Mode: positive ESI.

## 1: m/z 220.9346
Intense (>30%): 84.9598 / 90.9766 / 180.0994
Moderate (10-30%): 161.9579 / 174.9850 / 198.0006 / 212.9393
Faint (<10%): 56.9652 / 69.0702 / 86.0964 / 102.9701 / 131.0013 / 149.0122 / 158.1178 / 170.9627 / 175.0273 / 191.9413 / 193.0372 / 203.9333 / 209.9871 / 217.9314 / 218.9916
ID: Reads as inorganic or metal-containing ion. Elutes at 108 s.

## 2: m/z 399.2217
Intense (>30%): 73.0286 [C3H5O2+] / 89.0597 [C4H9O2+] / 133.0860 / 260.0800
Moderate (10-30%): 232.0858 / 278.0908
Faint (<10%): 57.0705 [C4H9+] / 84.9597 / 101.0598 [C5H9O2+] / 129.0545 / 132.1609 / 149.0596 [C9H9O2+] / 158.1168 / 177.1119 [C8H17O4+] / 187.1075 / 197.0120 / 199.0718 / 214.0757 / 222.8123 / 250.0948 / 259.9379 / 375.8510
ID: Best ion formula, uncertain: C17H35O10+. Elutes at 109 s.
Chance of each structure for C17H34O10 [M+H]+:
0.13 O=C(O)CCOCCOCCOCCOCCOCCOCCOCCO
0.87 none of these

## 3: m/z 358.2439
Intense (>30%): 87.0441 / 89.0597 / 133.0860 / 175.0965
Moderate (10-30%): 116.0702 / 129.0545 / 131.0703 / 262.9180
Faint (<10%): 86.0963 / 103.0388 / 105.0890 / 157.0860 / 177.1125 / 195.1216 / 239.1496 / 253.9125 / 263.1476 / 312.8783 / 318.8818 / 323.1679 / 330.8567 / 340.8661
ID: Fragments with one fitting formula: 131.0703 C6H11O3+, 129.0545 C6H9O3+, 116.0702 C5H10NO2+, 103.0388 C4H7O3+, 89.0597 C4H9O2+, 87.0441 C4H7O2+. Commonly read as 89.0597 (polyethylene glycol unit), though other structures fit. No formula scored well. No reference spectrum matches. Elutes at 109 s.

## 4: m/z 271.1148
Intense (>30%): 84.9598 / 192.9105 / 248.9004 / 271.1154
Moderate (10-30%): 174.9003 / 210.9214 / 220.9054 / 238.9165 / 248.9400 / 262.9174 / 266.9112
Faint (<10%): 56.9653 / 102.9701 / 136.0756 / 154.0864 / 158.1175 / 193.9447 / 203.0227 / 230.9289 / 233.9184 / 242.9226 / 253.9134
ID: Reads as inorganic or metal-containing ion. Elutes at 110 s.

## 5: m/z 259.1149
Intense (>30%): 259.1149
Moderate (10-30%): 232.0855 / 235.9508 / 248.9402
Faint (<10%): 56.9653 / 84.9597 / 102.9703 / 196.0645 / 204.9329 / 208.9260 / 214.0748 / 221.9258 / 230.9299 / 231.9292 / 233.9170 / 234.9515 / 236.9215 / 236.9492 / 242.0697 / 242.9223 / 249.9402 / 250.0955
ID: Reads as inorganic or metal-containing ion. A better scan would help confirm this. Elutes at 110 s.

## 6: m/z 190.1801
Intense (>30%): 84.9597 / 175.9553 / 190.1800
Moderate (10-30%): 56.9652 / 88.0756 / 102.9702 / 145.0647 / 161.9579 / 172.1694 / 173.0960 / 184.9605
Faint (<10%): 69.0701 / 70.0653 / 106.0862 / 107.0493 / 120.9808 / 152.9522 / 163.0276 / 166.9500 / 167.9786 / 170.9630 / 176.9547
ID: Ion C10H24NO2+, likely [M+NH4]+ of C10H20O2; structure open. Some main peaks are unassigned, so the spectrum may be mixed. Elutes at 110 s.

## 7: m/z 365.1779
Intense (>30%): 347.1676 [C15H24N4NaO4+ (loss of H2O)] / 365.1777 [C15H26N4NaO5+ (precursor)]
Faint (<10%): 233.0690 / 251.0782 / 300.8829 / 318.9015 / 336.9137 / 346.8995 / 348.1722 / 354.8748
ID: Best ion formula, uncertain: C15H26N4NaO5+. Another ion of the same compound would help confirm this. Elutes at 110 s.

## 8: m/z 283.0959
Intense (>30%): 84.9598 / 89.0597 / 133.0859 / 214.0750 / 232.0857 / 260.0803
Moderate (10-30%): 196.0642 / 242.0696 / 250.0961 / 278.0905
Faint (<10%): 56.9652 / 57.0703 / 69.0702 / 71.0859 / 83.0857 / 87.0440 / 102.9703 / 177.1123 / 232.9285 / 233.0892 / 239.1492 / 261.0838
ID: Fragments with one fitting formula: 89.0597 C4H9O2+, 87.0440 C4H7O2+. Commonly read as 89.0597 (polyethylene glycol unit), though other structures fit. No formula scored well. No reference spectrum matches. Elutes at 111 s.

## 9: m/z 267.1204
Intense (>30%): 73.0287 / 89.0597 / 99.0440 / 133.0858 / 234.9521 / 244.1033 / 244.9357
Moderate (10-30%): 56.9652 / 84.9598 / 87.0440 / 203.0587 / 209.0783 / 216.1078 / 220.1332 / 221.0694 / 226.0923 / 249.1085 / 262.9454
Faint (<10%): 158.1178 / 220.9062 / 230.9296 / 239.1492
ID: Fragments with one fitting formula: 158.1178 C8H16NO2+, 99.0440 C5H7O2+, 89.0597 C4H9O2+, 87.0440 C4H7O2+, 73.0287 C3H5O2+. Commonly read as 89.0597 (polyethylene glycol unit), though other structures fit. No formula scored well. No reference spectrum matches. Elutes at 111 s.

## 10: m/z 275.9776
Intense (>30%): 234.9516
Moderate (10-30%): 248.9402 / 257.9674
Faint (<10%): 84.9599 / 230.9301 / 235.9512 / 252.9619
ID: Reads as inorganic or metal-containing ion. Elutes at 112 s.

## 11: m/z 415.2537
Intense (>30%): 89.0597 [C4H9O2+] / 133.0858 / 368.8783
Moderate (10-30%): 177.1125 [C8H17O4+] / 378.8719
Faint (<10%): 73.0286 [C3H5O2+] / 87.0440 [C4H7O2+] / 117.0187 / 142.1047 / 148.0726 / 175.1483 / 232.0847 / 301.0075 / 350.8687 / 352.0193 / 369.8764 / 370.0287 / 371.2285 / 379.8699 / 386.8877 / 392.8528 / 396.8795
ID: Likely Nonaethylene glycol, OCCOCCOCCOCCOCCOCCOCCOCCOCCO or a close isomer (C18H38O10, [M+H]+). Class: Organooxygen compounds. Elutes at 112 s.
Chance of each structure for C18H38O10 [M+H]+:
0.42 Nonaethylene glycol, OCCOCCOCCOCCOCCOCCOCCOCCOCCO
0.58 none of these

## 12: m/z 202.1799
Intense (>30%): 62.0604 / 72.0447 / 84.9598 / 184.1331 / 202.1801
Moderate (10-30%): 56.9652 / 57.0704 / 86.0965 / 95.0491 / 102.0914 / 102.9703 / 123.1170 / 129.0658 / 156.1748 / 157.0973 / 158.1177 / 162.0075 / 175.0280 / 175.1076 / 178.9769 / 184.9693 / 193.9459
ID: Ion C11H24NO2+, likely [M+H]+ of C11H23NO2; structure open. Elutes at 113 s.

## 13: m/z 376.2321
Intense (>30%): 102.0913 [C5H12NO+]
Moderate (10-30%): 123.1166 [C9H15+] / 347.8590 / 376.2340 [C18H34NO7+ (precursor)]
Faint (<10%): 62.0604 / 81.0699 [C6H9+] / 89.0595 / 116.1069 [C6H14NO+] / 128.1069 / 227.2001 [C14H27O2+] / 275.1093 / 317.8451 / 319.1363 / 350.8723 / 365.8689
ID: Best ion formula, uncertain: C18H34NO7+. Elutes at 113 s.

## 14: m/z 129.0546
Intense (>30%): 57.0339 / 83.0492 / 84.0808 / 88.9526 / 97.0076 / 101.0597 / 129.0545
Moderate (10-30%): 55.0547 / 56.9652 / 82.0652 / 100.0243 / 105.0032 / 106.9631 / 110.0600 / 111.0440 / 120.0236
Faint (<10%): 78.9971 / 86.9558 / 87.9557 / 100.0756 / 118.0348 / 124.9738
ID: Losses from the precursor: H2O to 111.0440, CO to 101.0597, CH2O2 to 83.0492, C2H2O3 to 55.0547. Fragments with one fitting formula: 111.0440 C6H7O2+, 101.0597 C5H9O2+, 83.0492 C5H7O+, 57.0339 C3H5O+, 55.0547 C4H7+. No formula scored well. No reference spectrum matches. Elutes at 113 s.

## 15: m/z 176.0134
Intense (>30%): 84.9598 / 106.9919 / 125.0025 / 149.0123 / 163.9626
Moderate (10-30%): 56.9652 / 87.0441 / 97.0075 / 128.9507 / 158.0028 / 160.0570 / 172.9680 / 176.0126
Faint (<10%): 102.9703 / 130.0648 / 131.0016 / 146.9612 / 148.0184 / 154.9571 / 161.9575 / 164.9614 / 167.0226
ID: Likely calcium adduct ion: CaC6H6N3O+. Elutes at 114 s.

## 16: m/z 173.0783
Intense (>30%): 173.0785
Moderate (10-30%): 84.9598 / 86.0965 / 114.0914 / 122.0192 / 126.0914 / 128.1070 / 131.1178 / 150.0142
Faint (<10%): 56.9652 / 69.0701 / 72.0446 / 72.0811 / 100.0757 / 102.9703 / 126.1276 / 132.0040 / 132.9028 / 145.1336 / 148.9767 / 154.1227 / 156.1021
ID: Fragments with one fitting formula: 100.0757 C5H10NO+. No formula scored well. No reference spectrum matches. Elutes at 114 s.

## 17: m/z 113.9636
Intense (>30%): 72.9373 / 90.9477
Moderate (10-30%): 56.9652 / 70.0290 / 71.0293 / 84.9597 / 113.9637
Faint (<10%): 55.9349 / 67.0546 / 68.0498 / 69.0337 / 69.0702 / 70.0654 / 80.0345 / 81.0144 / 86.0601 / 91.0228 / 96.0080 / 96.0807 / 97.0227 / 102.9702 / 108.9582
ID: Likely iron adduct ion: FeC2H4NO+. Elutes at 114 s.

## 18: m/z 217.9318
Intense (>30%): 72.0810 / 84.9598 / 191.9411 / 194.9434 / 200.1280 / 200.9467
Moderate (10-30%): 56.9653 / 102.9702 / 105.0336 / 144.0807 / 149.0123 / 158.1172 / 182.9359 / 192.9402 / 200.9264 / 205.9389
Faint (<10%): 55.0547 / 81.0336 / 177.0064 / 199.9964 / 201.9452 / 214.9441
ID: Reads as inorganic or metal-containing ion. Elutes at 114 s.

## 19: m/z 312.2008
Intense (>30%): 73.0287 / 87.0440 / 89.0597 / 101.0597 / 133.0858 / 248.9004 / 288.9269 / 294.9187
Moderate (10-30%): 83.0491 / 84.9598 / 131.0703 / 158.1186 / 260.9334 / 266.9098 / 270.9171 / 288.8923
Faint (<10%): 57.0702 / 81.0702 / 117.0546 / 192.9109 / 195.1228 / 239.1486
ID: Best ion formula, uncertain: C13H30NO7+. Elutes at 115 s.

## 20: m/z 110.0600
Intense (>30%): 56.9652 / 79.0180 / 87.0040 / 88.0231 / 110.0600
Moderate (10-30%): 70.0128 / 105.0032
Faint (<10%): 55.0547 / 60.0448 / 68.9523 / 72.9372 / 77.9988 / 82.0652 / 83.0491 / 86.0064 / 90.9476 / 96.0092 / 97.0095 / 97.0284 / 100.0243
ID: Best ion formula, uncertain: C6H8NO+. Possibly formed in the source. Some main peaks are unassigned, so the spectrum may be mixed. Elutes at 115 s.

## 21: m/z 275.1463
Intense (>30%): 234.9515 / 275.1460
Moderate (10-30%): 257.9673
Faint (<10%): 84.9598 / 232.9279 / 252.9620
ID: Ion formula C11H24NaO6+; adduct and structure open. Another ion of the same compound would help confirm this. Some main peaks are unassigned, so the spectrum may be mixed. Elutes at 115 s.

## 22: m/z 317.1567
Intense (>30%): 87.0441 [C4H7O2+] / 259.1149 [C10H20NaO6+ (loss of C3H6O)] / 317.1556 [C13H26NaO7+ (precursor)]
Moderate (10-30%): 294.9173
Faint (<10%): 72.0807 / 84.0808 / 86.0962 / 88.0472 / 102.0916 / 105.0696 / 116.0706 / 136.0751 / 149.0595 [C9H9O2+] / 150.0627 / 175.0961 [C8H15O4+] / 216.1227 / 248.9379 / 260.1174 / 299.1038
ID: Ion C13H26NaO7+, likely [M+Na]+ of C13H26O7; structure open. Another ion of the same compound would help confirm this. Elutes at 115 s.

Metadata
Species: Homo sapiens
Instrument: Q Exactive
Study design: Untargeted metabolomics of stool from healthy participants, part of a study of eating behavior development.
Sample: extract: ethanol-water (9:1); method: C18 RP-UHPLC, Q Exactive, positive mode; clinical group: healthy; material: stool
Dataset: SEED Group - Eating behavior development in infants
